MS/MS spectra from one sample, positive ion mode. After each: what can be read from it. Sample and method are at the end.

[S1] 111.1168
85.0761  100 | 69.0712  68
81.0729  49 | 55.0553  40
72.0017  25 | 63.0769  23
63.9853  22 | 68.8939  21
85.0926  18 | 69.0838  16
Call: Ion formula C8H15+; adduct and structure open. Some main peaks are unassigned, so the spectrum may be mixed. Eluted at 14.4 min.

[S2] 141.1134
141.1130  100 C6H13N4+ precursor | 92.0289  87
112.0871  86 C5H10N3+ | 53.0031  84
85.0758  79 C4H9N2+ | 57.0704  71 C4H9+
94.9413  64
Call: Ion formula C6H13N4+; adduct and structure open. Eluted at 14.9 min.

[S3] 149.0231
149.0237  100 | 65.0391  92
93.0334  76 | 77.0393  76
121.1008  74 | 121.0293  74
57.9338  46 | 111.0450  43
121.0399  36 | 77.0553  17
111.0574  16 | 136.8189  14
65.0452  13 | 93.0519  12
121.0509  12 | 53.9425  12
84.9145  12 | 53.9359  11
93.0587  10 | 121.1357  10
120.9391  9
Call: Tentative formulas, best first: C8H5O3+ (34% of fragment height). Top candidate: [M+H]+ of C8H4O3. If C8H5O3+: fragment formulas: 121.0293 C7H5O2+, 93.0334 C6H5O+, 77.0393 C6H5+, 65.0391 C5H5+. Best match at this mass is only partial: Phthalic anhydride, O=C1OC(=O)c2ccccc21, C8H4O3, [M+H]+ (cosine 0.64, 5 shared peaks). Eluted at 15.0 min.

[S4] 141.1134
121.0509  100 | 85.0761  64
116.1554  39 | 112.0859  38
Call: Ion C6H13N4+, likely [M+H]+ of C6H12N4; structure open. Some main peaks are unassigned, so the spectrum may be mixed. Eluted at 15.2 min.

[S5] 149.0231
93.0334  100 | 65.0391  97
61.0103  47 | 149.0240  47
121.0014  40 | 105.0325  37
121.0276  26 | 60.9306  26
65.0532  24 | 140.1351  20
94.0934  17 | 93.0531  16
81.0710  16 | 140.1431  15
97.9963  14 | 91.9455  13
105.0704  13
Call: Ion formula C8H5O3+; adduct and structure open. Eluted at 14.5 min.

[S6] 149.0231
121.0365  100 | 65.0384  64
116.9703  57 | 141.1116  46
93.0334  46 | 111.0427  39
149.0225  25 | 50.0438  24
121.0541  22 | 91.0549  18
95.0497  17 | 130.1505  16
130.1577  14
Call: Ion formula C8H5O3+; adduct and structure open. Some main peaks are unassigned, so the spectrum may be mixed. Eluted at 14.9 min.

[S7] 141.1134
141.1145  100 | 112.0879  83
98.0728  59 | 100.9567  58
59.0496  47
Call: Ion formula C6H13N4+; adduct and structure open. A better scan would help confirm this. Eluted at 15.0 min.

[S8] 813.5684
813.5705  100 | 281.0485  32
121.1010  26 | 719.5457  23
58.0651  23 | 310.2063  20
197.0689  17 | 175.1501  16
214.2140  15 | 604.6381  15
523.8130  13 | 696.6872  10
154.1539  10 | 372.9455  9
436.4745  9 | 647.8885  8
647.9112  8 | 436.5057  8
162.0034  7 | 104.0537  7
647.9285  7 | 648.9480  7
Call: Unknown. Eluted at 15.2 min.

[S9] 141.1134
141.1140  100 C6H13N4+ precursor | 75.9345  87
58.0652  83 C3H8N+ | 85.0763  67 C4H9N2+
Call: Ion C6H13N4+, likely [M+H]+ of C6H12N4; structure open. Eluted at 15.1 min.
Candidates for C6H12N4 [M+H]+, with the chance of each: Methenamine, C1N2CN3CN1CN(C2)C3 (32%) | CN1C(=N)NC2CNC1C2 (in silico) (3%) | other (65%)

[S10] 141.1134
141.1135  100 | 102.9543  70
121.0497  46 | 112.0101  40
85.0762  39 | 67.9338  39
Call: Ion formula probably C6H13N4+. Some main peaks are unassigned, so the spectrum may be mixed. Eluted at 15.2 min.

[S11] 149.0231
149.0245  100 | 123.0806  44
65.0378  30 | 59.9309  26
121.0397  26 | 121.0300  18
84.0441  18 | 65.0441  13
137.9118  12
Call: Ion formula C8H5O3+; adduct and structure open. Eluted at 15.2 min.

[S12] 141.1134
58.0644  100 C3H8N+ | 85.0765  100 C4H9N2+
107.0504  48 | 141.1134  47 C6H13N4+ precursor
69.0693  41 | 137.0975  37
53.0607  36 | 93.0234  35
Call: Tentatively Methenamine, C1N2CN3CN1CN(C2)C3 (C6H12N4, [M+H]+). Eluted at 14.7 min.
Candidates for C6H12N4 [M+H]+, with the chance of each: Methenamine, C1N2CN3CN1CN(C2)C3 (56%) | N,N,4,5-tetramethyltriazol-1-amine, Cc1nnn(N(C)C)c1C (6%) | other (38%)

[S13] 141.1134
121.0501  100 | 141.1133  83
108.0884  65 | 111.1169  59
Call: Ion C6H13N4+, likely [M+H]+ of C6H12N4; structure open. Some main peaks are unassigned, so the spectrum may be mixed. Eluted at 14.4 min.

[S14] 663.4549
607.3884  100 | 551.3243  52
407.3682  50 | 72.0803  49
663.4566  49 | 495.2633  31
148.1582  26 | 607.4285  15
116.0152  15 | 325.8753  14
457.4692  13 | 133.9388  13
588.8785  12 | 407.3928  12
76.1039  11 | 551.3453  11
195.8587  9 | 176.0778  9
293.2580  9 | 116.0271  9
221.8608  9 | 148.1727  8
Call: Tentatively Tris(2,4-di-tert-butylphenyl)phosphate, CC(C)(C)c1ccc(OP(=O)(Oc2ccc(C(C)(C)C)cc2C(C)(C)C)Oc2ccc(C(C)(C)C)cc2C(C)(C)C)c(C(C)(C)C)c1 or a related isomer (C42H63O4P, [M+H]+). Eluted at 15.2 min.

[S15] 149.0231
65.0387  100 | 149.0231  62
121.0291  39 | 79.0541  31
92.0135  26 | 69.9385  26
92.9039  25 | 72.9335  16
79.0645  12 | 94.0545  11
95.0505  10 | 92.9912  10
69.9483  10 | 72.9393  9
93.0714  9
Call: Ion formula C8H5O3+; adduct and structure open. Eluted at 14.8 min.

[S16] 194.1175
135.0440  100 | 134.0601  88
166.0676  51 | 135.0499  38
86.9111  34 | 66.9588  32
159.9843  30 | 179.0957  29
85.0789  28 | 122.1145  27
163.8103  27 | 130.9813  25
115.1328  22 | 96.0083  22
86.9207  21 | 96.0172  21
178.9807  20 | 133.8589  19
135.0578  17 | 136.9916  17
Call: Ion C11H16NO2+, likely [M+H]+ of C11H15NO2; structure open. Some main peaks are unassigned, so the spectrum may be mixed. Eluted at 14.6 min.

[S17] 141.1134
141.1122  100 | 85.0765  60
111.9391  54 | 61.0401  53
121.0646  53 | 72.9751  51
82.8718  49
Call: Tentatively Methenamine, C1N2CN3CN1CN(C2)C3 (C6H12N4, [M+H]+). Some main peaks are unassigned, so the spectrum may be mixed. Eluted at 14.8 min.

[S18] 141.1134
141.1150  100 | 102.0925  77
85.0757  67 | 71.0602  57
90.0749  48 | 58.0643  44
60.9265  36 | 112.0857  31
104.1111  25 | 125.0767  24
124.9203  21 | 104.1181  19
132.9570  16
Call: The ion at 71.0602 would be the monomer if this is a proton-bound dimer. Eluted at 15.0 min.

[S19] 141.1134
58.0658  100 C3H8N+ | 85.0766  77 C4H9N2+
141.1120  66 C6H13N4+ precursor | 69.0700  61
121.0497  59 | 139.1109  59
121.0977  55
Call: Tentatively Methenamine, C1N2CN3CN1CN(C2)C3 (C6H12N4, [M+H]+). Eluted at 14.6 min.
Candidates for C6H12N4 [M+H]+, with the chance of each: Methenamine, C1N2CN3CN1CN(C2)C3 (62%) | (2-hydrazinylidenecyclohexylidene)hydrazine, NN=C1CCCCC1=NN (4%) | CN1C(=N)NC2CNC1C2 (in silico) (3%) | other (31%)

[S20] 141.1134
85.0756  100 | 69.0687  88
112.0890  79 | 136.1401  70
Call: Ion formula C6H13N4+; adduct and structure open. A better scan would help confirm this. Eluted at 14.7 min.

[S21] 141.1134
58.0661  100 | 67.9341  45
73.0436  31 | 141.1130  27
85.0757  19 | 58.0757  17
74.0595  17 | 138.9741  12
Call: Ion formula C6H13N4+; adduct and structure open. A better scan would help confirm this. Eluted at 15.1 min.

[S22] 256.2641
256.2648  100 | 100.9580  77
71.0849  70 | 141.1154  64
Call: Ion formula probably C16H34NO+. A better scan would help confirm this. Eluted at 15.1 min.

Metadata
Sample origin: Bacillus subtilis
Acquired on: 6545 Q-TOF LC/MS
Preparation in this study: Culture extracts analysed by LC-MS/MS on an Agilent 6545 Q-TOF.
Strain: NCIB 3610
Study: Bacillus subtilis 3610 TTC induction preliminary results v1
Accession: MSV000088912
